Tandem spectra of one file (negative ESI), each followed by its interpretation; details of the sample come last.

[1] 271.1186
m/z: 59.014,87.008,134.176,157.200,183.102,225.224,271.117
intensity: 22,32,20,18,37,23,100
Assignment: Composition C13H19O6-; not identified further. A better scan would help confirm this. The spectrum may be mixed. Observed at 152 s. Energy setting: 30.
Fragment ions: 59.014: C2H3O2-; 87.008: C3H3O3-; 183.102: C10H15O3-; 271.117: C13H19O6- (precursor)

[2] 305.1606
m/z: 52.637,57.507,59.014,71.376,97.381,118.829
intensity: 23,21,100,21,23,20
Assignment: Composition C14H25O7-; not identified further. A better scan would help confirm this. Observed at 151 s. Energy setting: 30.

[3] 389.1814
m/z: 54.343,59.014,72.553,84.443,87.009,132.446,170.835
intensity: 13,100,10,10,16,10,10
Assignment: Composition C18H29O9-; not identified further. The spectrum may be mixed. Observed at 153 s. Energy setting: 30.
Fragment ions: 59.014: C2H3O2-; 87.009: C3H3O3-

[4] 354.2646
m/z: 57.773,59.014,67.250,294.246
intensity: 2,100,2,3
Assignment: Composition C20H36NO4-; not identified further. Observed at 152 s. Energy setting: 30.
Fragment ions: 59.014: C2H3O2-

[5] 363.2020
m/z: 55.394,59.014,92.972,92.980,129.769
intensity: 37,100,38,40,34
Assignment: Ion formula probably C17H31O8-. Some main peaks are unassigned, so the spectrum may be mixed. The spectrum may be mixed. Observed at 152 s. Energy setting: 30.

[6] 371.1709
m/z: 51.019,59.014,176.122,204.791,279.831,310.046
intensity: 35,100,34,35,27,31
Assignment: Composition C18H27O8-; not identified further. A better scan would help confirm this. The spectrum may be mixed. Observed at 153 s. Energy setting: 30.

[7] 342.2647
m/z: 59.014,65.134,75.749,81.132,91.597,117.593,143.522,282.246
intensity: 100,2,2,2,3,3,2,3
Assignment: Composition C19H36NO4-; not identified further. Observed at 152 s. Energy setting: 30.
Fragment ions: 59.014: C2H3O2-

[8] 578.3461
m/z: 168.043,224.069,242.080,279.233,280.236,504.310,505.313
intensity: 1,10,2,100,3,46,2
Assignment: Likely the lipid LPC 18:2 (C26H50NO7P, [M+CH3COO]-). Observed at 152 s. Energy setting: 30.
Fragment ions: 224.069: C7H15NO5P-; 279.233: C18H31O2-; 504.310: C25H47NO7P-

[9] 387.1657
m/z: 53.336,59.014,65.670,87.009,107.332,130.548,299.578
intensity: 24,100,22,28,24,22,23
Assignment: Composition C18H27O9-; not identified further. The spectrum may be mixed. Observed at 153 s. Energy setting: 30.
Fragment ions: 59.014: C2H3O2-; 87.009: C3H3O3-

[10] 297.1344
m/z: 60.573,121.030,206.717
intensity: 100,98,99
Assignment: Ion formula probably C15H21O6-. A better scan would help confirm this. The spectrum may be mixed. Observed at 150 s. Energy setting: 30.

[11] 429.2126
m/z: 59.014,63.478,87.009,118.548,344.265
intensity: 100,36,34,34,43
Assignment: Ion formula probably C21H33O9-. The spectrum may be mixed. Observed at 153 s. Energy setting: 30.
Fragment ions: 59.014: C2H3O2-; 87.009: C3H3O3-

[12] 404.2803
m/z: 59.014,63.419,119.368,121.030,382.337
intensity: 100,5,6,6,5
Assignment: Likely formula C24H39NO4 ([M-H]-, ion C24H38NO4-). Observed at 153 s. Energy setting: 30.
Fragment ions: 59.014: C2H3O2-; 121.030: C7H5O2-

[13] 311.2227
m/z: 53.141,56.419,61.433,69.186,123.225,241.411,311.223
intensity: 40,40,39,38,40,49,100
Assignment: Composition C18H31O4-; not identified further. A better scan would help confirm this. The spectrum may be mixed. Observed at 153 s. Energy setting: 30.

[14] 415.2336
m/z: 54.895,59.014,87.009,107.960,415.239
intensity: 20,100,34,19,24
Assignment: Composition C21H35O8-; not identified further. A better scan would help confirm this. The spectrum may be mixed. Observed at 153 s. Energy setting: 30.
Fragment ions: 59.014: C2H3O2-; 87.009: C3H3O3-

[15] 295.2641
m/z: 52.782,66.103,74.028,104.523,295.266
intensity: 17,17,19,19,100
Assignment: Composition C19H35O2-; not identified further. A better scan would help confirm this. The spectrum may be mixed. Observed at 151 s. Energy setting: 30.

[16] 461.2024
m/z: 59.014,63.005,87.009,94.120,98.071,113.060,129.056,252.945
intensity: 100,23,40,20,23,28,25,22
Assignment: Ion formula probably C21H33O11-. The spectrum may be mixed. Observed at 152 s. Energy setting: 30.
Fragment ions: 59.014: C2H3O2-; 87.009: C3H3O3-; 113.060: C6H9O2-; 129.056: C6H9O3-

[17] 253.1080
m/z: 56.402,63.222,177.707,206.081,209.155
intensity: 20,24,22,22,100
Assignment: Ion formula probably C13H17O5-. Another ion of the same compound would help confirm this. The spectrum may be mixed. Observed at 151 s. Energy setting: 30.

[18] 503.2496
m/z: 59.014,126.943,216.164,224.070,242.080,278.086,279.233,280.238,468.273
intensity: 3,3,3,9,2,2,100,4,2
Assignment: Ion formula probably C24H39O11-. Another ion of the same compound would help confirm this. The spectrum may be mixed. Observed at 153 s. Energy setting: 30.
Fragment ions: 279.233: C18H31O2-

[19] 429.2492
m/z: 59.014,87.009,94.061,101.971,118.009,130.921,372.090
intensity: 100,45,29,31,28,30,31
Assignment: Ion formula probably C22H37O8-. A better scan would help confirm this. Some main peaks are unassigned, so the spectrum may be mixed. The spectrum may be mixed. Observed at 150 s. Energy setting: 30.

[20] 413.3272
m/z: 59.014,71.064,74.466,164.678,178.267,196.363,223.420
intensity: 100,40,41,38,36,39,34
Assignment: Composition C24H45O5-; not identified further. A better scan would help confirm this. Some main peaks are unassigned, so the spectrum may be mixed. The spectrum may be mixed. Observed at 152 s. Energy setting: 30.

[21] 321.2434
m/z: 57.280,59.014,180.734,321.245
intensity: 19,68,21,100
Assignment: Composition C20H33O3-; not identified further. A better scan would help confirm this. The spectrum may be mixed. Observed at 150 s. Energy setting: 30.
Fragment ions: 59.014: C2H3O2-; 321.245: C20H33O3- (precursor)

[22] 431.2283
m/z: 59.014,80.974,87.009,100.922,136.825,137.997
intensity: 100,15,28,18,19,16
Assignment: Composition C21H35O9-; not identified further. A better scan would help confirm this. The spectrum may be mixed. Observed at 151 s. Energy setting: 30.
Fragment ions: 59.014: C2H3O2-; 87.009: C3H3O3-

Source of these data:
Sample origin: Caenorhabditis elegans
MS platform: Thermo Orbitrap ID-X Tribrid
Study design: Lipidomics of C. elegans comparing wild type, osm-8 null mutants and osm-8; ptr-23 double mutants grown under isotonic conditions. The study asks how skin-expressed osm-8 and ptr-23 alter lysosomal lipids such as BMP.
Genotype: wild type
Medium: NGM plates with OP50, 51 mM NaCl
Time: day 1 adult
Method: negative mode lipidomics, C18
Material: whole worms (day 1 adults)
Data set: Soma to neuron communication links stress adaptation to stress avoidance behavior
